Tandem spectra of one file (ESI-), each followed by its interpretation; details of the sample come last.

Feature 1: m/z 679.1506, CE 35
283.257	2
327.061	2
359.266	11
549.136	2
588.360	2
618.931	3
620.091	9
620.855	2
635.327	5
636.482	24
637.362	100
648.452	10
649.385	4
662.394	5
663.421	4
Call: The ion is C30H31O18-. This scan alone may not settle the call. Much of the strong signal is not assigned to this ion. Observed at 49.1 min.

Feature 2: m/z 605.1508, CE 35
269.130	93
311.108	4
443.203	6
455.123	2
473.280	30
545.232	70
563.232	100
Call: The ion is C28H29O15-. This scan alone may not settle the call. Much of the strong signal is not assigned to this ion. Observed at 48.6 min.

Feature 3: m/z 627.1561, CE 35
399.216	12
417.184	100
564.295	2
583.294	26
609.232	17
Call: Best ion formula, uncertain: C27H31O17-. Another ion of the same compound would help confirm this. Much of the strong signal is not assigned to this ion. Observed at 49.5 min.

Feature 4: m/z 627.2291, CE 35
399.222	11
417.193	100	C23H29O7-
609.254	8
Call: Best ion formula, uncertain: C29H39O15-. Estimated probability 0.72. Observed at 49.4 min.

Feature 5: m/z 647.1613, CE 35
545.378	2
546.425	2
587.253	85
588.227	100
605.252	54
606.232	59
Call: The ion is C30H31O16-. This scan alone may not settle the call. Much of the strong signal is not assigned to this ion. Observed at 49.4 min.

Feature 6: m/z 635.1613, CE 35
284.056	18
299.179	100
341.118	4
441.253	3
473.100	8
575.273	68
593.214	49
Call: The ion is C29H31O16-. This scan alone may not settle the call. Observed at 49.0 min.

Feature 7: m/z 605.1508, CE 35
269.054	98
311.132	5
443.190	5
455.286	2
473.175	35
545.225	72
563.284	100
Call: The ion is C28H29O15-. This scan alone may not settle the call. Much of the strong signal is not assigned to this ion. Observed at 48.6 min.

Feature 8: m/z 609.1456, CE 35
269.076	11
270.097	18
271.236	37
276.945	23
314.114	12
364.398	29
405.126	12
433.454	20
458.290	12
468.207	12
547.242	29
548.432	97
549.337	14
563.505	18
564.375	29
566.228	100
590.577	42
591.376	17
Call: Best ion formula, uncertain: C27H29O16-. Much of the strong signal is not assigned to this ion. Observed at 49.4 min.

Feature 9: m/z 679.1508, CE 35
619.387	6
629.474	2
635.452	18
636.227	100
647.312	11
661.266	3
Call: The ion is C30H31O18-. This scan alone may not settle the call. Much of the strong signal is not assigned to this ion. Observed at 49.0 min.

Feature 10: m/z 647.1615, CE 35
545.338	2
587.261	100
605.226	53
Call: The ion is C30H31O16-. This scan alone may not settle the call. Much of the strong signal is not assigned to this ion. Observed at 49.3 min.

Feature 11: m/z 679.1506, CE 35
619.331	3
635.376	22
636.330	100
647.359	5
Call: The ion is C30H31O18-. This scan alone may not settle the call. Much of the strong signal is not assigned to this ion. Observed at 49.0 min.

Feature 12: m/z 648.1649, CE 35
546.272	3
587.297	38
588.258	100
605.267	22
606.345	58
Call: The ion is C30H31O16-. The selected precursor is its M+1 isotope peak. Observed at 49.3 min.

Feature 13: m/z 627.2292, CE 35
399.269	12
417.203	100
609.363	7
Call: Best ion formula, uncertain: C29H39O15-. This scan alone may not settle the call. Much of the strong signal is not assigned to this ion. Observed at 49.4 min.

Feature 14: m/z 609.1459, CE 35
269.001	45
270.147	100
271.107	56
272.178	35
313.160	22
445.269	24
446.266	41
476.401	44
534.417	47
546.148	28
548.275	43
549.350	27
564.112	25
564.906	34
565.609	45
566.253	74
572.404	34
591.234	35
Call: The ion is C27H29O16-. Much of the strong signal is not assigned to this ion. Observed at 48.7 min.

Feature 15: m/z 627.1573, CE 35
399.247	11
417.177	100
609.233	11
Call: Best ion formula, uncertain: C27H31O17-. Another ion of the same compound would help confirm this. The spectrum may be mixed. Observed at 49.5 min.

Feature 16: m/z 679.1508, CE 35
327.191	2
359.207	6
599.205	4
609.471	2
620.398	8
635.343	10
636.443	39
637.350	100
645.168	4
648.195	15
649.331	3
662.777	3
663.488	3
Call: The ion is C30H31O18-. This scan alone may not settle the call. Much of the strong signal is not assigned to this ion. Observed at 49.0 min.

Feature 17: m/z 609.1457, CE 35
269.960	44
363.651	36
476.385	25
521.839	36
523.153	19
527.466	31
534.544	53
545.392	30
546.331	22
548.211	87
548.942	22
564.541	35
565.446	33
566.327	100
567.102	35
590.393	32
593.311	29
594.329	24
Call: Best ion formula, uncertain: C27H29O16-. Much of the strong signal is not assigned to this ion. Observed at 49.5 min.

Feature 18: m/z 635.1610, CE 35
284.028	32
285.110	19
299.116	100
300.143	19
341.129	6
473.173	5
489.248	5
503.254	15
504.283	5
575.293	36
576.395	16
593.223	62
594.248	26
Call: Best ion formula, uncertain: C29H31O16-. This scan alone may not settle the call. Much of the strong signal is not assigned to this ion. Observed at 48.6 min.

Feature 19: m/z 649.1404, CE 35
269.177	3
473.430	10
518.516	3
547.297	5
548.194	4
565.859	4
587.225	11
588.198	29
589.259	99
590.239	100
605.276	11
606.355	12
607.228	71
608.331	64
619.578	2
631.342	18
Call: Best ion formula, uncertain: C29H29O17-. This scan alone may not settle the call. Much of the strong signal is not assigned to this ion. Observed at 49.3 min.

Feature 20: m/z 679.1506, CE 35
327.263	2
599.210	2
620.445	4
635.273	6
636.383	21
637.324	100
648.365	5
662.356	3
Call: The ion is C30H31O18-. This scan alone may not settle the call. Much of the strong signal is not assigned to this ion. Observed at 49.0 min.

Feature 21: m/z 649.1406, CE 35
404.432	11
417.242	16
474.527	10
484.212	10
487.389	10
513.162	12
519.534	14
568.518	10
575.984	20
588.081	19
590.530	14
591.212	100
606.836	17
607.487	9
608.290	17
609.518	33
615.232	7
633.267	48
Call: Best ion formula, uncertain: C29H29O17-. This scan alone may not settle the call. Much of the strong signal is not assigned to this ion. Observed at 49.4 min.

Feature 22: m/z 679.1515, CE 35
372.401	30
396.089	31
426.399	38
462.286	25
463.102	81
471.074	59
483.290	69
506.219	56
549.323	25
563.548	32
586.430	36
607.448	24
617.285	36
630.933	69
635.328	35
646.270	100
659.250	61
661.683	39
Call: Best ion formula, uncertain: C30H31O18-. Much of the strong signal is not assigned to this ion. Observed at 49.5 min.

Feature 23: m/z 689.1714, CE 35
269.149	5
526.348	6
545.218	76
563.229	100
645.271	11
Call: No confident formula. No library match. Observed at 48.9 min.

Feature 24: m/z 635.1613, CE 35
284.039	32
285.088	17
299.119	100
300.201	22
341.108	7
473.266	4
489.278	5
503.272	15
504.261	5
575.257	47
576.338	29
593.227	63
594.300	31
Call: Best ion formula, uncertain: C29H31O16-. This scan alone may not settle the call. Much of the strong signal is not assigned to this ion. Observed at 48.6 min.

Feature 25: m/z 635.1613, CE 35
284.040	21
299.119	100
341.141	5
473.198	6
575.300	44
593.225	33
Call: Best ion formula, uncertain: C29H31O16-. This scan alone may not settle the call. Much of the strong signal is not assigned to this ion. Observed at 49.0 min.

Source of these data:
Listed for the study as a whole: Petroselinum crispum, blank sample
Instrument: LTQ-FT (Thermo Fisher Scientific)
Run details: treatment: cultivation shelf grown, 34S labeled; tissue: root; cultivar: Paramount
Data set: LC-MS analysis of parsley
Accession: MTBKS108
